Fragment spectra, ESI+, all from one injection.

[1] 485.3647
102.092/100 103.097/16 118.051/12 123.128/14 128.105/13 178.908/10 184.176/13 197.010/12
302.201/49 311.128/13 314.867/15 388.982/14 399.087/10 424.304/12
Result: Tentative composition C26H49N2O6+. A better scan would help confirm this. RT = 2.8 min

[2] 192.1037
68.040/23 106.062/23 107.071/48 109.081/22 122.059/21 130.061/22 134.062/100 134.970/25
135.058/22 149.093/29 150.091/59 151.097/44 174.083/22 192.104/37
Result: The ion is C11H14NO2+. A better scan would help confirm this. Some main peaks are unassigned, so the spectrum may be mixed. RT = 3.0 min

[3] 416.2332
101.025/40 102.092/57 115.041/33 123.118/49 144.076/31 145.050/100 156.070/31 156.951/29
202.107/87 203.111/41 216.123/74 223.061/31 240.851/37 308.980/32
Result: Likely formula C20H33NO8 ([M+H]+, ion C20H34NO8+). A better scan would help confirm this. RT = 3.2 min.
Peaks:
  102.092 C5H12NO+
  123.118 C9H15+
  145.050 C6H9O4+
  202.107 C9H16NO4+
  216.123 C10H18NO4+
Chance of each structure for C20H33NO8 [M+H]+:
  COC(=O)CCC(=O)OCCN1C(C)(C)CC(OC(=O)CCC(=O)O)CC1(C)C (in silico): 0.13
  other: 0.87

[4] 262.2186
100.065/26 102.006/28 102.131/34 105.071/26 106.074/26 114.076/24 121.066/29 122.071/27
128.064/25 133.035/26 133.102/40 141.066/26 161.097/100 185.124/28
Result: Tentative composition C17H28NO+. Some main peaks are unassigned, so the spectrum may be mixed. RT = 3.7 min

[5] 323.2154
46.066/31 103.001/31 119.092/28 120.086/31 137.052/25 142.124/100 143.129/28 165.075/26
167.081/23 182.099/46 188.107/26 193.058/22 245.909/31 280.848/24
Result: Tentative composition C21H27N2O+. A better scan would help confirm this. Some main peaks are unassigned, so the spectrum may be mixed. RT = 3.9 min

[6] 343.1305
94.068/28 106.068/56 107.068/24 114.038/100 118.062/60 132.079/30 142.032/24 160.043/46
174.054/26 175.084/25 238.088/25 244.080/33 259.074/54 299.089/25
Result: Tentative composition C21H20NaO3+. This ion alone may not settle the call. Some main peaks are unassigned, so the spectrum may be mixed. RT = 3.9 min

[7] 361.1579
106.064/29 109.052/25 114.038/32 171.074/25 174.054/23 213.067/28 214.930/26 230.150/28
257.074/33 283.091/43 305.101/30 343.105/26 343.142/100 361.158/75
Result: [M+H]+ of C19H21FN2O4; best candidate, uncertain: nadifloxacin, CC1CCc2c(N3CCC(O)CC3)c(F)cc3c(=O)c(C(=O)O)cn1c23. RT = 4.2 min.
Peaks:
  343.142 C19H20FN2O3+
  361.158 C19H22FN2O4+ (precursor)
Chance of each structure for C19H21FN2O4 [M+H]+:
  nadifloxacin, CC1CCc2c(N3CCC(O)CC3)c(F)cc3c(=O)c(C(=O)O)cn1c23: 0.58
  other: 0.42

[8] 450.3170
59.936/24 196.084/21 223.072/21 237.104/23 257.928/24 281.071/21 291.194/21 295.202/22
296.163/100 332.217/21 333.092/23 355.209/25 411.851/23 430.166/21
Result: Tentative composition C28H40N3O2+. A better scan would help confirm this. Some main peaks are unassigned, so the spectrum may be mixed. RT = 4.3 min

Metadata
MS platform: maXis
This injection: run type: standard; extract: methanol; dose: 10 µM
Dataset: NIH Pharmacologically Active Library
